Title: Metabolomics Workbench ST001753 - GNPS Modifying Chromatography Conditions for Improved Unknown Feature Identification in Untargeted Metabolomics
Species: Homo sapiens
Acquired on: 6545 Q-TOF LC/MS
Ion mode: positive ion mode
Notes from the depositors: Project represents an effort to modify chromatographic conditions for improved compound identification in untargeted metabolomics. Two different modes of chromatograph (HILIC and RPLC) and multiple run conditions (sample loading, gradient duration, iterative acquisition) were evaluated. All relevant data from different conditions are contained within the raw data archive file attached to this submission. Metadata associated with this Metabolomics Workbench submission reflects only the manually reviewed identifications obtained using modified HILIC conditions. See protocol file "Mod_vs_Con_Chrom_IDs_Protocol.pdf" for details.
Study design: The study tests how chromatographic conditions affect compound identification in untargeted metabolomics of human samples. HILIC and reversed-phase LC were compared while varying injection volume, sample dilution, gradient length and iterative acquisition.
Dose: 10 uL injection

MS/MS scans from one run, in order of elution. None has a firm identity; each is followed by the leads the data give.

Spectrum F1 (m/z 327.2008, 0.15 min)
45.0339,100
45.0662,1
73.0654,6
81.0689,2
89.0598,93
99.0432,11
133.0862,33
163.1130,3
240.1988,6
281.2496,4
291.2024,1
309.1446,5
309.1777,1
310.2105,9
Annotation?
Likely heptaethylene glycol, OCCOCCOCCOCCOCCOCCOCCO or a close isomer (C14H30O8, [M+H]+). Class: Organooxygen compounds.
Structure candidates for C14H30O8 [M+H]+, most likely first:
- heptaethylene glycol, OCCOCCOCCOCCOCCOCCOCCO (45%)
- not listed (55%)
Peak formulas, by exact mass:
- 133.0862: C6H13O3+
- 99.0432: C5H7O2+
- 89.0598: C4H9O2+
- 73.0654: C4H9O+
- 45.0339: C2H5O+

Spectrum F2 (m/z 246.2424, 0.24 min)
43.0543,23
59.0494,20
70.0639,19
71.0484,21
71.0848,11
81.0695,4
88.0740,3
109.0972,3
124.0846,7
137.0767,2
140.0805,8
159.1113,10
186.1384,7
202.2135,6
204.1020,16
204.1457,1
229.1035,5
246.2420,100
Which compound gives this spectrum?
Ion formula C14H32NO2+; adduct and structure open.

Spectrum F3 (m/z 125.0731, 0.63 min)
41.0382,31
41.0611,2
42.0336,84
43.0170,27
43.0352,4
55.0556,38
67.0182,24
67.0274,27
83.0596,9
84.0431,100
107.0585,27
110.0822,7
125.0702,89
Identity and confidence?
Fragments with one fitting formula: 67.0182 C4H3O+. No formula scored well. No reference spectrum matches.

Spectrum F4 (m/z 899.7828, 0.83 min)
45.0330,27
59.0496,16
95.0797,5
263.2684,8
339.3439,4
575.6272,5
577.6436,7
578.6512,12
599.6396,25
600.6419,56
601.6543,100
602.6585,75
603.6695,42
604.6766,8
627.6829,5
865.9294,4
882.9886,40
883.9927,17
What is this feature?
Fragments with one fitting formula: 59.0496 C3H7O+, 45.0330 C2H5O+. No formula scored well. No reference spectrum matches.

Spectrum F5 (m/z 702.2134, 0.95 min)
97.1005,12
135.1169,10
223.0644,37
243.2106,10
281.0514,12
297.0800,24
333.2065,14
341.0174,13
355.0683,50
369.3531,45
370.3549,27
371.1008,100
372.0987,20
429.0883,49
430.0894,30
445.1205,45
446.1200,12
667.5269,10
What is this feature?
Fragments with one fitting formula: 135.1169 C10H15+, 97.1005 C7H13+. No formula scored well. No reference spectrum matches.

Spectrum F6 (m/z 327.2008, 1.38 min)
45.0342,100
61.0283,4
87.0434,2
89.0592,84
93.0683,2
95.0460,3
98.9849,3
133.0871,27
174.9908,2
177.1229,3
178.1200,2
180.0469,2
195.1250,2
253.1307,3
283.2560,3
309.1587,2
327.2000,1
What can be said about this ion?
Likely heptaethylene glycol, OCCOCCOCCOCCOCCOCCOCCO or a close isomer (C14H30O8, [M+H]+).
Structure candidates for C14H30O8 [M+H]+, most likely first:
- heptaethylene glycol, OCCOCCOCCOCCOCCOCCOCCO (46%)
- not listed (54%)
Peak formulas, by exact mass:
- 327.2000: C14H31O8+ (precursor)
- 89.0592: C4H9O2+
- 45.0342: C2H5O+

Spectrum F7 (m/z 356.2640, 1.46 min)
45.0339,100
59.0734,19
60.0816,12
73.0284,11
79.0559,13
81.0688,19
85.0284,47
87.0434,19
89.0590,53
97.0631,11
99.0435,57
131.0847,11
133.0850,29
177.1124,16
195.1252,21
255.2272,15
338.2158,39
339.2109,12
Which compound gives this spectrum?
Ion formula probably C16H38NO7+. This scan alone may not settle the call.
Peak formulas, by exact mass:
- 195.1252: C11H17NO2+•
- 177.1124: C8H17O4+
- 133.0850: C6H13O3+
- 131.0847: C10H11+
- 99.0435: C5H7O2+
- 89.0590: C4H9O2+
- 87.0434: C4H7O2+
- 85.0284: C4H5O2+
- 81.0688: C6H9+
- 73.0284: C3H5O2+
- 45.0339: C2H5O+

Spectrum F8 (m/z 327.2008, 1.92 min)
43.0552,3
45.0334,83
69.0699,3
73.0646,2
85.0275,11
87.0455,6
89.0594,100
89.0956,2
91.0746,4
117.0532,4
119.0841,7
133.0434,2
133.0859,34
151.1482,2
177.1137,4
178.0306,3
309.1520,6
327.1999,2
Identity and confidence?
Likely heptaethylene glycol, OCCOCCOCCOCCOCCOCCOCCO or a close isomer (C14H30O8, [M+H]+). Class: Organooxygen compounds.
Structure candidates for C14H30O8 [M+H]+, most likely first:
- heptaethylene glycol, OCCOCCOCCOCCOCCOCCOCCO (45%)
- not listed (55%)
Peak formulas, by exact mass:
- 327.1999: C14H31O8+ (precursor)
- 133.0859: C6H13O3+
- 89.0594: C4H9O2+
- 85.0275: C4H5O2+
- 45.0334: C2H5O+
